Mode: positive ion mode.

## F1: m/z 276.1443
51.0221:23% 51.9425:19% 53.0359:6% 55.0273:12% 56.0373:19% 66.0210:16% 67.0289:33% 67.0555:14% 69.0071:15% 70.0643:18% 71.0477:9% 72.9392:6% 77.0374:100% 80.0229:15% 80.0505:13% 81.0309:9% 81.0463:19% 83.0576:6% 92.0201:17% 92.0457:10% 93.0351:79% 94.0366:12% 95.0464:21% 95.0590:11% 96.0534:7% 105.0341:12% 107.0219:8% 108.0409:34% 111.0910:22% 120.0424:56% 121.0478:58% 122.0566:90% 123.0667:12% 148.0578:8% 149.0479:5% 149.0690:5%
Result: Small ions: 80.0505 C5H6N+, 80.0229 C3H2N3+, 70.0643 C4H8N+, 69.0071 C2HN2O+, 67.0555 C5H7+, 67.0289 C3H3N2+, 55.0273 C2H3N2+. No confident formula. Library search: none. Eluted at 0.7 min.

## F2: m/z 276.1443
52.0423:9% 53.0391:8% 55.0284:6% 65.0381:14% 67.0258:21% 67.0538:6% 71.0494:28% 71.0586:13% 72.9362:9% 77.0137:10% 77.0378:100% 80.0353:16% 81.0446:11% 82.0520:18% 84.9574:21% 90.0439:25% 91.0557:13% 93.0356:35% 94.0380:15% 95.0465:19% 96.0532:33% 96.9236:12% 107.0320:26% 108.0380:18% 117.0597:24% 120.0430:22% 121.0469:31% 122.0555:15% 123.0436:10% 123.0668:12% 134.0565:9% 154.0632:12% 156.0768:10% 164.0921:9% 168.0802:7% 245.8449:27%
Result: Small ions: 107.0320 C3H7O4+, 81.0446 C4H5N2+, 71.0586 C3H7N2+, 55.0284 C2H3N2+, 53.0391 C4H5+. No confident formula. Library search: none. Eluted at 0.8 min.

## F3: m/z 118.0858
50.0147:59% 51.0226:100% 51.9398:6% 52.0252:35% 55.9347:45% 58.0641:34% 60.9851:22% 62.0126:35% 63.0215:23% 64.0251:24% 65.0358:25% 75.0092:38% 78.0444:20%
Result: Composition C5H12NO2+; not identified further. A better scan would help confirm this. Some main peaks are unassigned, so the spectrum may be mixed. Eluted at 0.8 min.

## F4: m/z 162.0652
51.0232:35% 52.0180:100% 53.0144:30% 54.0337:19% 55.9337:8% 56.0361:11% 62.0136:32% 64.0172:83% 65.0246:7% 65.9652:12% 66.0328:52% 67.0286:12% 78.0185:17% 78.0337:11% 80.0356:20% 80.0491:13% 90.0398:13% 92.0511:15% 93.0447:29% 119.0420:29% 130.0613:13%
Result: Best ion formula, uncertain: C8H8N3O+. Confidence 0.55. Eluted at 0.8 min.
Peaks: 93.0447 = C5H5N2+ (C3H3NO lost); 80.0491 = C5H6N+ (C3H2N2O lost); 78.0337 = C5H4N+ (C3H4N2O lost); 67.0286 = C3H3N2+ (C5H5NO lost); 66.0328 = C4H4N+ (C4H4N2O lost); 64.0172 = C4H2N+ (C4H6N2O lost); 54.0337 = C3H4N+ (C5H4N2O lost); 53.0144 = C2HN2+ (C6H7NO lost); 52.0180 = C3H2N+ (C5H6N2O lost); 51.0232 = C4H3+ (C4H5N3O lost)

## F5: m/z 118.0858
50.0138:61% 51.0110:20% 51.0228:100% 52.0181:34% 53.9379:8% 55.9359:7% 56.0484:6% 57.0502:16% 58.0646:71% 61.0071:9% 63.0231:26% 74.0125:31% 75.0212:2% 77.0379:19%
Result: Best ion formula, uncertain: C5H12NO2+. Confidence 0.67. Eluted at 0.8 min.
Peaks: 58.0646 = C3H8N+ (C2H4O2 lost); 56.0484 = C3H6N+ (C2H6O2 lost); 52.0181 = C3H2N+ (C2H10O2 lost); 51.0228 = C4H3+ (CH9NO2 lost)

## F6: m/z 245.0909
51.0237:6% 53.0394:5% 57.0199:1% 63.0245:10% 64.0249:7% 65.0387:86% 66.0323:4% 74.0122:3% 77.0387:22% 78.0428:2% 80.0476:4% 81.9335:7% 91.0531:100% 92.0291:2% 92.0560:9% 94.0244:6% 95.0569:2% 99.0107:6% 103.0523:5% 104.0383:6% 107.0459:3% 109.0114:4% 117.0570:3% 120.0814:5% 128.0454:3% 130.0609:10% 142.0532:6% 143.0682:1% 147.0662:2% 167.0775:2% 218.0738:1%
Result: Candidate ion formulas, none certain: C13H13N2O3+ (72% of fragment height). If right, neutral C13H12N2O3, [M+H]+. Under C13H13N2O3+: fragments: 120.0814 C8H10N+, 103.0523 C8H7+, 91.0531 C7H7+, 80.0476 C5H6N+, 77.0387 C6H5+, 65.0387 C5H5+, 53.0394 C4H5+, 51.0237 C4H3+. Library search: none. Eluted at 0.8 min.

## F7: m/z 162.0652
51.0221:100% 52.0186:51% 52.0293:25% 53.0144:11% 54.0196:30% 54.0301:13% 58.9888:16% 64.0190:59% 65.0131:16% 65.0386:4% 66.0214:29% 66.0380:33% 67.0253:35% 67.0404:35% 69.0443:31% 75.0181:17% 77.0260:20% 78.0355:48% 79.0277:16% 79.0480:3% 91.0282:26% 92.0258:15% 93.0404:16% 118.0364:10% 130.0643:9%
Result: Ion C8H8N3O+, likely [M+H]+ of C8H7N3O; structure open. A better scan would help confirm this. Confidence 0.83. Eluted at 0.8 min.
Peaks: 91.0282 = C5H3N2+ (C3H5NO lost); 79.0277 = C4H3N2+ (C4H5NO lost); 69.0443 = C3H5N2+ (C5H3NO lost); 65.0131 = C3HN2+ (C5H7NO lost); 64.0190 = C4H2N+ (C4H6N2O lost); 53.0144 = C2HN2+ (C6H7NO lost); 52.0186 = C3H2N+ (C5H6N2O lost); 51.0221 = C4H3+ (C4H5N3O lost)

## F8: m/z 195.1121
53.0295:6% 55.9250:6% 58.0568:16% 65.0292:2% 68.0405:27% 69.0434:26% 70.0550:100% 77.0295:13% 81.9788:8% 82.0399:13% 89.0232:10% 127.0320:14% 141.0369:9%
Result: Composition C10H15N2O2+; not identified further. A better scan would help confirm this. Some main peaks are unassigned, so the spectrum may be mixed. Eluted at 0.9 min.

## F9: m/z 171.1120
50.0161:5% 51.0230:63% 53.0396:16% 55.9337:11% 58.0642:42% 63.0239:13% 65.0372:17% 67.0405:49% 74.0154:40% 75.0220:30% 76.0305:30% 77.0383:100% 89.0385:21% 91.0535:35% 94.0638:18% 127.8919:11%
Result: Ion C8H15N2O2+, likely [M+H]+ of C8H14N2O2; structure open. Confidence 0.79. Eluted at 0.9 min.
Peaks: 94.0638 = C6H8N+ (C2H7NO2 lost); 91.0535 = C7H7+ (CH8N2O2 lost); 89.0385 = C7H5+ (CH10N2O2 lost); 77.0383 = C6H5+ (C2H10N2O2 lost); 65.0372 = C5H5+ (C3H10N2O2 lost); 63.0239 = C5H3+ (C3H12N2O2 lost); 58.0642 = C3H8N+ (C5H7NO2 lost); 53.0396 = C4H5+ (C4H10N2O2 lost); 51.0230 = C4H3+ (C4H12N2O2 lost)

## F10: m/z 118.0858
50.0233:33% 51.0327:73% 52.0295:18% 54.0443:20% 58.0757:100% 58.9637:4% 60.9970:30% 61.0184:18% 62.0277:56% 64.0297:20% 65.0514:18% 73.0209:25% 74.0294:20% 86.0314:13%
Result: Composition C5H12NO2+; not identified further. Some main peaks are unassigned, so the spectrum may be mixed. Eluted at 0.9 min.

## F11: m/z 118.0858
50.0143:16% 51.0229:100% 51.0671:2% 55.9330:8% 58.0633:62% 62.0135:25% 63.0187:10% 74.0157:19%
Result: Best ion formula, uncertain: C5H12NO2+. Likely class: Carboxylic acids and derivatives. Confidence 0.67. Eluted at 0.9 min.
Peaks: 58.0633 = C3H8N+ (C2H4O2 lost); 51.0229 = C4H3+ (CH9NO2 lost)

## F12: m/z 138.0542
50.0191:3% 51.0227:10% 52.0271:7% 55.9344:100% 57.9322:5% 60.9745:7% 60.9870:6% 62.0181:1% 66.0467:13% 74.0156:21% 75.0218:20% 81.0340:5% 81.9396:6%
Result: Composition C7H8NO2+; not identified further. A better scan would help confirm this. Some main peaks are unassigned, so the spectrum may be mixed. Eluted at 0.9 min.

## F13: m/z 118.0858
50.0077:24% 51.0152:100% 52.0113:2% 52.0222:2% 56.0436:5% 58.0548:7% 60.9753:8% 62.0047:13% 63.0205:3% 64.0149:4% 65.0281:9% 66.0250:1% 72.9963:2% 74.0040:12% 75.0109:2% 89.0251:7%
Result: Composition C5H12NO2+; not identified further. A better scan would help confirm this. Some main peaks are unassigned, so the spectrum may be mixed. Eluted at 0.9 min.

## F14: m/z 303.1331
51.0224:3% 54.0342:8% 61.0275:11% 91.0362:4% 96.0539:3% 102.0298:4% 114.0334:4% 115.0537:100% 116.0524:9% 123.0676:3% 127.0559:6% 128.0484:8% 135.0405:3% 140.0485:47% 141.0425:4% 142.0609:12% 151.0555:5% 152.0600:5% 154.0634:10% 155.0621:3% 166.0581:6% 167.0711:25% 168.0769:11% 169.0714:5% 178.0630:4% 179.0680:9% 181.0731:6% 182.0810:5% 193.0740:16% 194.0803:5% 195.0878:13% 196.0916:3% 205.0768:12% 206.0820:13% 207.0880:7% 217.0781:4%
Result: Candidate ion formulas, none certain: C16H19N2O4+ (89% of fragment height). If right, neutral C16H18N2O4, [M+H]+. Under C16H19N2O4+: peaks explained: 206.0820 C11H12NO3+, 205.0768 C14H9N2+, 193.0740 C13H9N2+, 182.0810 C9H12NO3+, 179.0680 C10H11O3+, 178.0630 C13H8N+, 167.0711 C9H11O3+, 154.0634 C11H8N+, 140.0485 C10H6N+, 128.0484 C9H6N+, 115.0537 C9H7+, 61.0275 C2H5O2+, 54.0342 C3H4N+. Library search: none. Eluted at 0.9 min.

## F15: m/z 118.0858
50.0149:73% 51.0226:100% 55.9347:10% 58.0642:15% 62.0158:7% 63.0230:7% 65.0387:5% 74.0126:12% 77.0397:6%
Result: Best ion formula, uncertain: C5H12NO2+. Likely class: Carboxylic acids and derivatives. Confidence 0.67. Eluted at 0.9 min.
Peaks: 65.0387 = C5H5+ (2 H2O + NH3 lost); 58.0642 = C3H8N+ (C2H4O2 lost); 51.0226 = C4H3+ (CH9NO2 lost)

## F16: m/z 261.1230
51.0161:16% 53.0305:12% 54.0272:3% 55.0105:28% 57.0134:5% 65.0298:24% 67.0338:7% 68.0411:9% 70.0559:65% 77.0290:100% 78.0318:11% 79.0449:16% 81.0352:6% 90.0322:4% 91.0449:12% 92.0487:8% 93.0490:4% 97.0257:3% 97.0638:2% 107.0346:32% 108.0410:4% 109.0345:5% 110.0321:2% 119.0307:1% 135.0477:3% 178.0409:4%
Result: Composition C14H17N2O3+; not identified further. A better scan would help confirm this. Some main peaks are unassigned, so the spectrum may be mixed. Eluted at 1.0 min.

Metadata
Organism: Antarctic bacteria
Instrument: Agilent QTOF
Medium: IMA
Project: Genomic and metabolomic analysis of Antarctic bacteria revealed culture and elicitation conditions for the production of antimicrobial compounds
